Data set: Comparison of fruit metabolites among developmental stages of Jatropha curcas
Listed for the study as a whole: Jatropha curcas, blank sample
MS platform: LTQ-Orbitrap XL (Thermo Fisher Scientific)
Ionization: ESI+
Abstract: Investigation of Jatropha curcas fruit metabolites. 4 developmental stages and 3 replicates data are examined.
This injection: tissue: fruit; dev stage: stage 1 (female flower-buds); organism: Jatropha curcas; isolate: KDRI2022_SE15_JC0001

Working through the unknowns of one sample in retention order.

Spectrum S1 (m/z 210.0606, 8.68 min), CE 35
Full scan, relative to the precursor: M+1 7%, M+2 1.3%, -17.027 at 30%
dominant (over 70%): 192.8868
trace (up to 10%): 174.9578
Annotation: Likely inorganic or metal-containing ion. A better scan would help confirm this.

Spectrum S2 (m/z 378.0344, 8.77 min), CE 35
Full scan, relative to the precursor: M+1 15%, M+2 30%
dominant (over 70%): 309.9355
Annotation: Likely inorganic or metal-containing ion. A better scan would help confirm this.

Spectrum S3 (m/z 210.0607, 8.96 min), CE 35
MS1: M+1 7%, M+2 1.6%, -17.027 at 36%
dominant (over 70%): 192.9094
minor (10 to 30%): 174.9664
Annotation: Likely inorganic or metal-containing ion. A better scan would help confirm this.

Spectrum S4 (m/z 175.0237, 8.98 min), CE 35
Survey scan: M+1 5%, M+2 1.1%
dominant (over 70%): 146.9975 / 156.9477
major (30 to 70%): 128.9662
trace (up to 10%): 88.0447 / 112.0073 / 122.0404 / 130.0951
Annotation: Likely inorganic or metal-containing ion. A better scan would help confirm this.

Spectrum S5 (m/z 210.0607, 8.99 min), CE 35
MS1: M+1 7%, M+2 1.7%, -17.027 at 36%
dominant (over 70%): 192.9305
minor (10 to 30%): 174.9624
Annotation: Likely inorganic or metal-containing ion. A better scan would help confirm this.

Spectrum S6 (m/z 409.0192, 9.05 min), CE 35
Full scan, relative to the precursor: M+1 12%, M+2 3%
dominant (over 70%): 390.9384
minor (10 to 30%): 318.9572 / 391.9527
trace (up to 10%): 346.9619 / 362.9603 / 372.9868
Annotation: Likely inorganic or metal-containing ion.

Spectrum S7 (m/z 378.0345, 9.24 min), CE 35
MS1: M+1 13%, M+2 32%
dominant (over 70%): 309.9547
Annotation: Likely inorganic or metal-containing ion. A better scan would help confirm this.

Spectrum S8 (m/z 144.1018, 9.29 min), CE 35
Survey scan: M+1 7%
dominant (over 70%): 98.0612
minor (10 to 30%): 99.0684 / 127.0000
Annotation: Best ion formula, uncertain: C7H14NO2+.
Peak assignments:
- 98.0612 C5H8NO+

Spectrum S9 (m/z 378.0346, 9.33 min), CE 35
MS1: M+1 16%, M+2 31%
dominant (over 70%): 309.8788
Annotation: Likely inorganic or metal-containing ion. A better scan would help confirm this.

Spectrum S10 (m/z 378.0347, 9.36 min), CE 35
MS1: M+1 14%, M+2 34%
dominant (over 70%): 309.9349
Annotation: Likely inorganic or metal-containing ion. A better scan would help confirm this.

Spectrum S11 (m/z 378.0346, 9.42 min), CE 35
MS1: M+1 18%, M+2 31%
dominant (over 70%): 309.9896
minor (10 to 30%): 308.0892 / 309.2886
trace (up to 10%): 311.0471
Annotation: Likely inorganic or metal-containing ion. A better scan would help confirm this.

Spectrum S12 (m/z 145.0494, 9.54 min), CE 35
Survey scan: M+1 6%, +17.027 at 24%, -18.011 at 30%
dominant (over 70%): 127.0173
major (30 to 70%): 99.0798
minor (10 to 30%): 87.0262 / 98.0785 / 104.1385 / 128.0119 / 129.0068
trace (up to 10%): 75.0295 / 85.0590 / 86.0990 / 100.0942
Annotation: The ion is C6H9O4+. A better scan would help confirm this. Much of the strong signal is not assigned to this ion.

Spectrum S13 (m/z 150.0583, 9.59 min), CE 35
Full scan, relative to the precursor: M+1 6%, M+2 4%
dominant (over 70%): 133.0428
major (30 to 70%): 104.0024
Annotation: Best ion formula, uncertain: C5H12NO2S+. A better scan would help confirm this. Much of the strong signal is not assigned to this ion.

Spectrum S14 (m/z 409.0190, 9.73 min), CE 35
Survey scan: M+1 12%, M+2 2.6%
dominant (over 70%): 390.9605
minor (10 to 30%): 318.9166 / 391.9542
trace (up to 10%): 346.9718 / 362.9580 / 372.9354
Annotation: Likely inorganic or metal-containing ion. A better scan would help confirm this.

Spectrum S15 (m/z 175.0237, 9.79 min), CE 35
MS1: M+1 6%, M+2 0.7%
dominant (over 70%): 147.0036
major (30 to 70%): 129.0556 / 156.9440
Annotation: Likely inorganic or metal-containing ion. A better scan would help confirm this.

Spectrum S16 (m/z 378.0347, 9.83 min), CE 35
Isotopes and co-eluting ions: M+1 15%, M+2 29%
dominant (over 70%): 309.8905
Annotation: Likely inorganic or metal-containing ion. A better scan would help confirm this.

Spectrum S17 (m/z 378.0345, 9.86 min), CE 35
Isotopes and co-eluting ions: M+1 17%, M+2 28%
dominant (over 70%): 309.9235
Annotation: Likely inorganic or metal-containing ion. A better scan would help confirm this.

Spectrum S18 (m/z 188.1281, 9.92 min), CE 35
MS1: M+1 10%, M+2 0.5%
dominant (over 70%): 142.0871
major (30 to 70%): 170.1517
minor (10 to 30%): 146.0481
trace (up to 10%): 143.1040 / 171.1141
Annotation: Best ion formula, uncertain: C9H18NO3+.
Peak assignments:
- 142.0871 C7H12NO2+

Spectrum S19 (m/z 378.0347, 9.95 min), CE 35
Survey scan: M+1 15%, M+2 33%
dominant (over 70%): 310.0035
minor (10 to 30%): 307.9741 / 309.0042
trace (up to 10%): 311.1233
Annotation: Likely inorganic or metal-containing ion. A better scan would help confirm this.

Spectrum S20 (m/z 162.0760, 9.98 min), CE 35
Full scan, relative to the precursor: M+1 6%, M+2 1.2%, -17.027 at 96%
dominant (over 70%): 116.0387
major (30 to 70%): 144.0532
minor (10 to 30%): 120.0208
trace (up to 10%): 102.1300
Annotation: Best ion formula, uncertain: C6H12NO4+. This ion alone may not settle the call. Much of the strong signal is not assigned to this ion.

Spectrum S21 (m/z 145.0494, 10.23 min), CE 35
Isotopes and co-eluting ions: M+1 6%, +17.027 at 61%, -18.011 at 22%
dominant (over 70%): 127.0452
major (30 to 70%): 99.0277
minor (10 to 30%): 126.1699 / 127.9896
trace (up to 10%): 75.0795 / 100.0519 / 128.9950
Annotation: Best ion formula, uncertain: C6H9O4+. A better scan would help confirm this. Much of the strong signal is not assigned to this ion.

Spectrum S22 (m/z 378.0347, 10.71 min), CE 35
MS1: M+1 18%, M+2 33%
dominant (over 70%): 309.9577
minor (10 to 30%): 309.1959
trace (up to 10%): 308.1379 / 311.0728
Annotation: Likely inorganic or metal-containing ion. A better scan would help confirm this.
